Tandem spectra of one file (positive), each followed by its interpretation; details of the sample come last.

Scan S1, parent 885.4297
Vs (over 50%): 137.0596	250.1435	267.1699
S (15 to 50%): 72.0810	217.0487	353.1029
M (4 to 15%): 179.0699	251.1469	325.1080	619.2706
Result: Low-mass fragments fit 72.0810 C4H10N+. tR 217 s.

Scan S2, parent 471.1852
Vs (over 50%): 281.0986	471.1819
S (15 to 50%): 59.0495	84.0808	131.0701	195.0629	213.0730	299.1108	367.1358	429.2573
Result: Low-mass fragments fit 84.0808 C5H10N+, 59.0495 C3H7O+. Possible markers: 84.0808 (lysine or pipecolate immonium). tR 221 s.

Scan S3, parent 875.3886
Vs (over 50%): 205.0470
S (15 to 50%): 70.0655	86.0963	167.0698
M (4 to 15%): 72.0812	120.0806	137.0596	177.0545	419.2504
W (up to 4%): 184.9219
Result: Low-mass fragments fit 86.0963 C5H12N+, 72.0812 C4H10N+, 70.0655 C4H8N+. Possible markers: 86.0963 (leucine or isoleucine immonium), 70.0655 (proline immonium). tR 221 s.

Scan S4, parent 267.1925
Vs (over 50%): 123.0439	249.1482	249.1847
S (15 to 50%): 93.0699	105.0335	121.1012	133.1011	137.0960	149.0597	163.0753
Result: No confident match or formula. tR 230 s.

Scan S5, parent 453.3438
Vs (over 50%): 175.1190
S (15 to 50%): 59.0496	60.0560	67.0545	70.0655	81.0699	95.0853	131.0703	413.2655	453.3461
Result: Low-mass fragments fit 131.0703 C6H11O3+, 95.0853 C7H11+, 81.0699 C6H9+, 70.0655 C4H8N+, 67.0545 C5H7+, 59.0496 C3H7O+. Possible markers: 70.0655 (proline immonium). tR 229 s.

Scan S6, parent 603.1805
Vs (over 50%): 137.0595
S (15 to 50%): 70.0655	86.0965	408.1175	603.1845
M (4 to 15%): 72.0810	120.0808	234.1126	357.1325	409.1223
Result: Tentative formulas, best first: C28H31N2O13+, score 0.21. Low-mass fragments fit 86.0965 C5H12N+, 72.0810 C4H10N+, 70.0655 C4H8N+. Possible markers: 86.0965 (leucine or isoleucine immonium), 70.0655 (proline immonium). tR 222 s.

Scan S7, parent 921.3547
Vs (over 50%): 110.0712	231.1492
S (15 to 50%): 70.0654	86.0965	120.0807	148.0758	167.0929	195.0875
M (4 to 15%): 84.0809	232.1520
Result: Tentative composition C42H53N10O12S+. This scan alone may not settle the call. Estimated probability 0.76. tR 216 s.
Peaks: 231.1492 C14H19N2O+; 167.0929 C7H11N4O+; 148.0758 C9H10NO+; 110.0712 C5H8N3+; 86.0965 C5H12N+; 84.0809 C5H10N+; 70.0654 C4H8N+

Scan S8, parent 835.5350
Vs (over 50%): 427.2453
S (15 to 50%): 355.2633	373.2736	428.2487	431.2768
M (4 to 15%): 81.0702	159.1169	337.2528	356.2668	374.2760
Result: Low-mass fragments fit 159.1169 C12H15+, 81.0702 C6H9+. tR 231 s.

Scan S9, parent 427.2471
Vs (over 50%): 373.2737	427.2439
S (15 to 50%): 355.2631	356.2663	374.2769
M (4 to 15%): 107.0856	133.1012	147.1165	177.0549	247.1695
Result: Low-mass fragments fit 147.1165 C11H15+, 133.1012 C10H13+, 107.0856 C8H11+. tR 228 s.

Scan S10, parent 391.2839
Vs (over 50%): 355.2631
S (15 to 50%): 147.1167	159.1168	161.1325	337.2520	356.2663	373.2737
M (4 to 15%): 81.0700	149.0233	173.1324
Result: Likely cholic acid, CC(CCC(=O)O)C1CCC2C3C(O)CC4CC(O)CCC4(C)C3CC(O)C12C or a close isomer (C24H40O5, [M+H-H2O]+). Class: Steroids and steroid derivatives. Estimated probability 0.74. tR 236 s.
Chance of each structure: cholic acid, CC(CCC(=O)O)C1CCC2C3C(O)CC4CC(O)CCC4(C)C3CC(O)C12C as [M+H-H2O]+ 0.35; CC(CCC(=O)O)C1CCC2C3CCC4CC(O)CCC4(C)C34OC4CC12C as [M+H]+ 0.04; 3beta-Hydroxy-11-oxo-5beta-cholan-24-oic Acid, CC(CCC(=O)O)C1CCC2C3CCC4CC(O)CCC4(C)C3C(=O)CC12C as [M+H]+ 0.04; CC(CCC(=O)O)C1CCC2C3C(O)CC4CC(O)CCC4(C)C3C(O)CC12C as [M+H-H2O]+ 0.04; 3alpha,12alpha,15alpha-Trihydroxy-5beta-cholan-24-oic Acid, CC(CCC(=O)O)C1CC(O)C2C3CCC4CC(O)CCC4(C)C3CC(O)C12C as [M+H-H2O]+ 0.04; none of these 0.49
Peaks: 373.2737 C24H37O3+; 355.2631 C24H35O2+; 337.2520 C24H33O+; 173.1324 C13H17+; 161.1325 C12H17+; 159.1168 C12H15+; 149.0233 C8H5O3+; 147.1167 C11H15+; 81.0700 C6H9+

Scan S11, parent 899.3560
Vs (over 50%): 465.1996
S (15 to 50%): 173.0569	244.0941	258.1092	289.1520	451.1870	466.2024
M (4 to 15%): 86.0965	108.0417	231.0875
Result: Low-mass fragments fit 86.0965 C5H12N+. tR 223 s.

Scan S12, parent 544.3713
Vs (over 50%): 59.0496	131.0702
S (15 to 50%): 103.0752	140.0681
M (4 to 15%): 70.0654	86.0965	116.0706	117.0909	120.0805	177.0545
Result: Low-mass fragments fit 116.0706 C5H10NO2+, 86.0965 C5H12N+, 70.0654 C4H8N+, 59.0496 C3H7O+. tR 229 s.

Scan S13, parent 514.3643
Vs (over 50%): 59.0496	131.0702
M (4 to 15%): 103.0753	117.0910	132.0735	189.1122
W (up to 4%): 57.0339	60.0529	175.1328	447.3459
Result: Tentative formulas, best first: C28H53NO5P+, score 0.37. Low-mass fragments fit 59.0496 C3H7O+. tR 239 s.

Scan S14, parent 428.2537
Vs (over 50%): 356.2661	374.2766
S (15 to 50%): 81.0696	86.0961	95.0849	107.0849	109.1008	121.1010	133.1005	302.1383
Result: Low-mass fragments fit 133.1005 C10H13+, 121.1010 C9H13+, 109.1008 C8H13+, 107.0849 C8H11+, 95.0849 C7H11+, 86.0961 C5H12N+, 81.0696 C6H9+. Possible markers: 86.0961 (leucine or isoleucine immonium). tR 228 s.

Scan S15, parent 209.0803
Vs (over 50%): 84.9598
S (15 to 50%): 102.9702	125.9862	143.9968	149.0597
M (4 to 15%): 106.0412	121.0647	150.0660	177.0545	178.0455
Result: Ion formula C11H13O4+; adduct and structure open. This scan alone may not settle the call. Much of the strong signal is not assigned to this ion. tR 217 s.

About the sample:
Sample origin: Mus musculus
Acquired on: Q Exactive
Sample: material: feces; method: C18 UHPLC, Q Exactive, positive mode; strain: C57BL/6N
Dataset: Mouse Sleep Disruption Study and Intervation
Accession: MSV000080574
